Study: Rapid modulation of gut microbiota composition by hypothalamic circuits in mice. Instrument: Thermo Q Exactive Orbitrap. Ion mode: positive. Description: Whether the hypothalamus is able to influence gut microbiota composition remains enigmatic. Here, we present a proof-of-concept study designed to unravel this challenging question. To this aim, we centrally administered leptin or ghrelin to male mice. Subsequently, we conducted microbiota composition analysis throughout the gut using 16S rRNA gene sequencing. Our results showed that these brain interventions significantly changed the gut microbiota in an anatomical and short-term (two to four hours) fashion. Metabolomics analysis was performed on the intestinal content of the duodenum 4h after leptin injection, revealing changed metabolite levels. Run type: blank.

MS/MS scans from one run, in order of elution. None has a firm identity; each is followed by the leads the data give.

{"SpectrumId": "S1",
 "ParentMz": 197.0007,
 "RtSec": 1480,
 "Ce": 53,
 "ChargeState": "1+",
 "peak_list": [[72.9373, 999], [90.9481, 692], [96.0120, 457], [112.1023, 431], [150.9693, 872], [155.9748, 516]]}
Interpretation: Reads as inorganic or metal-containing ion. (p = 0.80)

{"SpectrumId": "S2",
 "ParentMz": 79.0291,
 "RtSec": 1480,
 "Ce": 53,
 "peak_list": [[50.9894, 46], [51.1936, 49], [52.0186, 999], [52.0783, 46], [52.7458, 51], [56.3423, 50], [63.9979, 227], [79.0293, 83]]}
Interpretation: Likely formula C4H2N2 ([M+H]+, ion C4H3N2+). (p = 0.71).
Assigned peaks: m/z 79.0293 C4H3N2+ precursor; m/z 52.0186 C3H2N+

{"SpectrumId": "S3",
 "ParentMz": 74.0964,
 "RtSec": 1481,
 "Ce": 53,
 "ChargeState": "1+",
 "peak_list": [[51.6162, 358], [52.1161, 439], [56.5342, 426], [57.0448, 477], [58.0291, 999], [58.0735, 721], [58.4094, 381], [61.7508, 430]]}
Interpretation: Tentative composition C4H12N+. Some main peaks are unassigned, so the spectrum may be mixed.

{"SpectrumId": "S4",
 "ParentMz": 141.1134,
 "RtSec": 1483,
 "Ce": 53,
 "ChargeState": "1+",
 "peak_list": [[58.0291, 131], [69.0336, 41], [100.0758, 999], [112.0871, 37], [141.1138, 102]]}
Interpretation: Tentative composition C6H13N4+.

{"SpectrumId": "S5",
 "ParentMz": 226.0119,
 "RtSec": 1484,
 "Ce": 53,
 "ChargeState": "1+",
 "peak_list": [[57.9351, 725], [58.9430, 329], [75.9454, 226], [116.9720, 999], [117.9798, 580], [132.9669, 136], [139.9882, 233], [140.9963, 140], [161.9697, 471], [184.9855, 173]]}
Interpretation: Reads as inorganic or metal-containing ion. (p = 0.80)

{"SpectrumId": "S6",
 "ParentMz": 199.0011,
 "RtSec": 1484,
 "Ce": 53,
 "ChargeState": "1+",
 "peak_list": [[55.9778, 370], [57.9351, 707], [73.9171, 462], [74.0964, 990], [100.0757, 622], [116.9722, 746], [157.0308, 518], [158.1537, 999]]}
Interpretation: Reads as inorganic or metal-containing ion. A better scan would help confirm this. (p = 0.78)

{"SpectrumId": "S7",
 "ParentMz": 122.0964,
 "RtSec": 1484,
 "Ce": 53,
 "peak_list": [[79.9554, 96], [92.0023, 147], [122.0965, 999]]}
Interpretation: Tentative composition C8H12N+. A better scan would help confirm this.

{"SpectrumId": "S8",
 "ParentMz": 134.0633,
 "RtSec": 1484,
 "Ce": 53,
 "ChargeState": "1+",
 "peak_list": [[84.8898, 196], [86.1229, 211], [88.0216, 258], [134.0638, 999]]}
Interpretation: Tentative composition C5H12NOS+.

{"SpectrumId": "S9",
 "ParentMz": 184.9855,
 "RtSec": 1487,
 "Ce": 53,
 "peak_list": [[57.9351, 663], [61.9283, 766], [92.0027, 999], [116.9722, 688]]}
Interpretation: Reads as inorganic or metal-containing ion. (p = 0.65)

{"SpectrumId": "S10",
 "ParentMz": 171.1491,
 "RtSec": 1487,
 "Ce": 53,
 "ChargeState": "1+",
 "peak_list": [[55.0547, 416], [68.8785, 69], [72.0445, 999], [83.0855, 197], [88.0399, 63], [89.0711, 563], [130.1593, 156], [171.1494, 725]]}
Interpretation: [M+H]+ of C9H18N2O; best candidate, uncertain: 3-Cyclohexyl-1,1-dimethylurea, CN(C)C(=O)NC1CCCCC1. (p = 0.58).
Assigned peaks: m/z 171.1494 C9H19N2O+ precursor; m/z 89.0711 C3H9N2O+; m/z 83.0855 C6H11+; m/z 72.0445 C3H6NO+; m/z 55.0547 C4H7+
Possible structures for C9H18N2O [M+H]+ (probability): 58% 3-Cyclohexyl-1,1-dimethylurea, CN(C)C(=O)NC1CCCCC1; 10% N,N,4,4,6-pentamethyl-5,6-dihydro-1,3-oxazin-2-amine, CC1CC(C)(C)N=C(N(C)C)O1; 32% none of these

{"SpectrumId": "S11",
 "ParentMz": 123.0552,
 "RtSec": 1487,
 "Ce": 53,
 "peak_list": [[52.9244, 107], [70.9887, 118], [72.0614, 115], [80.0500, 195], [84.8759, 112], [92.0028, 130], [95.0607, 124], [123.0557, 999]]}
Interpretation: Tentative composition C6H7N2O+.

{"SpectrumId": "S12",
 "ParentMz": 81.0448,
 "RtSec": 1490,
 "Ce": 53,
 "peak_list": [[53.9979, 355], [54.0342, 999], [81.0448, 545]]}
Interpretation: Likely formula C4H4N2 ([M+H]+, ion C4H5N2+). (p = 0.78).
Assigned peaks: m/z 81.0448 C4H5N2+ precursor; m/z 54.0342 C3H4N+
Possible structures for C4H4N2 [M+H]+ (probability): 30% Pyrimidine, c1cncnc1; 17% Pyrazine, c1cnccn1; 8% Pyridazine, c1ccnnc1; 45% none of these

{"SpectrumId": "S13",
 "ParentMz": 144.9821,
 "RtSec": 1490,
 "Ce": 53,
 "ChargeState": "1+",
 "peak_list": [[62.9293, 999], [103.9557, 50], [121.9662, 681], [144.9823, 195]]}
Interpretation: Reads as inorganic or metal-containing ion. (p = 0.80)

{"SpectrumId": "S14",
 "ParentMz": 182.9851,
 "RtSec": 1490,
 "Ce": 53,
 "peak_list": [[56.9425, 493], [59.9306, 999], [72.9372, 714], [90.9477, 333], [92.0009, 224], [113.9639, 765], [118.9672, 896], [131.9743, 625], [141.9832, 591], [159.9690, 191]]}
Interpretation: Reads as inorganic or metal-containing ion. (p = 0.80)

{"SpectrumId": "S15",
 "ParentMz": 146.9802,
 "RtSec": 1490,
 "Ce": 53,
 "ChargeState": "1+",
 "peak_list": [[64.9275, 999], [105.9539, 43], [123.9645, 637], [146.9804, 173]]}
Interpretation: Reads as inorganic or metal-containing ion. (p = 0.80)

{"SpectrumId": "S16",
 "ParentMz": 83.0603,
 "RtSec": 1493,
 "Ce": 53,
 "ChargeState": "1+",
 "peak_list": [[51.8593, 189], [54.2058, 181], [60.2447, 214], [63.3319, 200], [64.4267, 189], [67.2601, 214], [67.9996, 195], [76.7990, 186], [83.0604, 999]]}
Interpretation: Composition C4H7N2+; not identified further. A better scan would help confirm this. Some main peaks are unassigned, so the spectrum may be mixed.

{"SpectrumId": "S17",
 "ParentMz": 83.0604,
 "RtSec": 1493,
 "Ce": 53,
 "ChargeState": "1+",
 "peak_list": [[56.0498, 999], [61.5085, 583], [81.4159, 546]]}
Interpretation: Composition C4H7N2+; not identified further. A better scan would help confirm this. Some main peaks are unassigned, so the spectrum may be mixed.

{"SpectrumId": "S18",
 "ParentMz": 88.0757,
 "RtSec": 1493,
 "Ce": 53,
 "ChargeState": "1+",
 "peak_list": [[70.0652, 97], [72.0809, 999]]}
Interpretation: Composition C4H10NO+; not identified further.

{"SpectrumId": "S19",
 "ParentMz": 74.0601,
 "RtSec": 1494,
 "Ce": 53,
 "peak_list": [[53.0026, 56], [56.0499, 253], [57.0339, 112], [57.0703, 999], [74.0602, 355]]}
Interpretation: Likely formula C3H7NO ([M+H]+, ion C3H8NO+). The spectrum may be mixed.

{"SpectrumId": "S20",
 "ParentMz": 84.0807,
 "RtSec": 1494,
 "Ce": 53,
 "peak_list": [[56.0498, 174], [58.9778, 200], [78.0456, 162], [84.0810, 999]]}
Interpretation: Likely formula C5H9N ([M+H]+, ion C5H10N+). The spectrum may be mixed.

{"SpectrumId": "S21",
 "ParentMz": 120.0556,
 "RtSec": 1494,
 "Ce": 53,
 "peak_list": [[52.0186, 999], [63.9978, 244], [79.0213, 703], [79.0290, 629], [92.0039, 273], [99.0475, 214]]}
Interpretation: Composition C6H6N3+; not identified further. A better scan would help confirm this. (p = 0.97).
Assigned peaks: m/z 79.0290 C4H3N2+; m/z 52.0186 C3H2N+

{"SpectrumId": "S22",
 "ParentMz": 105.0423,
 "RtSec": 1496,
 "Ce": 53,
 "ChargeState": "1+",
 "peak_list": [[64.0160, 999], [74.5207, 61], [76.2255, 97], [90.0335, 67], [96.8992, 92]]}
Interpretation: Tentative composition C4H6N2Na+. (p = 0.57).
Assigned peaks: m/z 64.0160 C2H3NNa+

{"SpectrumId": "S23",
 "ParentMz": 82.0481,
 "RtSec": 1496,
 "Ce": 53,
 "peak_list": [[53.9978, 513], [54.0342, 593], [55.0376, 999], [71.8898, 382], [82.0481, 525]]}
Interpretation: Composition C4H5N2+; not identified further. What was isolated is the M+1 isotope of that ion.

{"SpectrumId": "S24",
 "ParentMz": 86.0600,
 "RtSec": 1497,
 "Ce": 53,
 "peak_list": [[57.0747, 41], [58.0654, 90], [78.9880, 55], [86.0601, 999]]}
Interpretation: Tentative composition C4H8NO+.

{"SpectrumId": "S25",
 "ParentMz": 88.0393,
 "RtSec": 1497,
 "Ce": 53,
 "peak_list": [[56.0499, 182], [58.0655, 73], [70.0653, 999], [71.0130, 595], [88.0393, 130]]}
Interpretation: Composition C3H6NO2+; not identified further. The spectrum may be mixed.

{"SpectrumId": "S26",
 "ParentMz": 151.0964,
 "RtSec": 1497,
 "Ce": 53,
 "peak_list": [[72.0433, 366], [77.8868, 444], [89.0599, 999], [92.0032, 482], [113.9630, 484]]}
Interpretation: Likely formula C6H14O4 ([M+H]+, ion C6H15O4+). Some main peaks are unassigned, so the spectrum may be mixed.

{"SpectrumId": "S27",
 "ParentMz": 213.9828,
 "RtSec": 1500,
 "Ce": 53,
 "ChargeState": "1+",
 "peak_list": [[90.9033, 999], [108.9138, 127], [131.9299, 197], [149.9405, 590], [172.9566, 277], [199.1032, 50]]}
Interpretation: Reads as inorganic or metal-containing ion. (p = 0.80)

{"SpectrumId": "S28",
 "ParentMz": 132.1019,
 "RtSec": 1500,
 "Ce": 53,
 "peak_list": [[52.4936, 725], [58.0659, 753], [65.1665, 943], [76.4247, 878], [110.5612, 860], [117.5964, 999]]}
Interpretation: Composition C6H14NO2+; not identified further. A better scan would help confirm this. Some main peaks are unassigned, so the spectrum may be mixed.

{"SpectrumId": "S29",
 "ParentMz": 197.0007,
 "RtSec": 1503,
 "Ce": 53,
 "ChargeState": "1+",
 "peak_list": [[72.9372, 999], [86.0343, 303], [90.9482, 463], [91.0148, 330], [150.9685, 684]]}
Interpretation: Reads as inorganic or metal-containing ion. (p = 0.65)

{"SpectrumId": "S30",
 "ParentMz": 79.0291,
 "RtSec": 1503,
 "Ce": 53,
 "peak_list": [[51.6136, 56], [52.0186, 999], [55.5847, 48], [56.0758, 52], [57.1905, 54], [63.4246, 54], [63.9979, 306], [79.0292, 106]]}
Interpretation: Likely formula C4H2N2 ([M+H]+, ion C4H3N2+). (p = 0.85).
Assigned peaks: m/z 79.0292 C4H3N2+ precursor; m/z 52.0186 C3H2N+

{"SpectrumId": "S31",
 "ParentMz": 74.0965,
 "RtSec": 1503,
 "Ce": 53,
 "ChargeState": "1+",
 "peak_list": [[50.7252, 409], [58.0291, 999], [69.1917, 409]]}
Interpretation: Composition C4H12N+; not identified further. A better scan would help confirm this. Some main peaks are unassigned, so the spectrum may be mixed.

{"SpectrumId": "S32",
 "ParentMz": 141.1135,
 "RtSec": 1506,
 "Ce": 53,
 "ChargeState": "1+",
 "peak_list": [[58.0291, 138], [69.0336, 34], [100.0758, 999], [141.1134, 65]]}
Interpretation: Tentative composition C6H13N4+.

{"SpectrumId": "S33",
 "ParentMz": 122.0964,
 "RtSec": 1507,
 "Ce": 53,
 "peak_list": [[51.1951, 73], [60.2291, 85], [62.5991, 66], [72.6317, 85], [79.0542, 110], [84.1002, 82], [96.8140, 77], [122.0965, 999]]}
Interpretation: Composition C8H12N+; not identified further. A better scan would help confirm this.

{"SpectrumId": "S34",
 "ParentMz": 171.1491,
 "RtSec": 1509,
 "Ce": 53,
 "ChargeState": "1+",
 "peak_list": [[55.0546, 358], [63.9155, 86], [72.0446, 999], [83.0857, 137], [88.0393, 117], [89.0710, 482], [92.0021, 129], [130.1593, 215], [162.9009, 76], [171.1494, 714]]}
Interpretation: [M+H]+ of C9H18N2O; best candidate, uncertain: 3-Cyclohexyl-1,1-dimethylurea, CN(C)C(=O)NC1CCCCC1. (p = 0.58).
Assigned peaks: m/z 171.1494 C9H19N2O+ precursor; m/z 89.0710 C3H9N2O+; m/z 83.0857 C6H11+; m/z 72.0446 C3H6NO+; m/z 55.0546 C4H7+
Possible structures for C9H18N2O [M+H]+ (probability): 58% 3-Cyclohexyl-1,1-dimethylurea, CN(C)C(=O)NC1CCCCC1; 10% N,N,4,4,6-pentamethyl-5,6-dihydro-1,3-oxazin-2-amine, CC1CC(C)(C)N=C(N(C)C)O1; 32% none of these
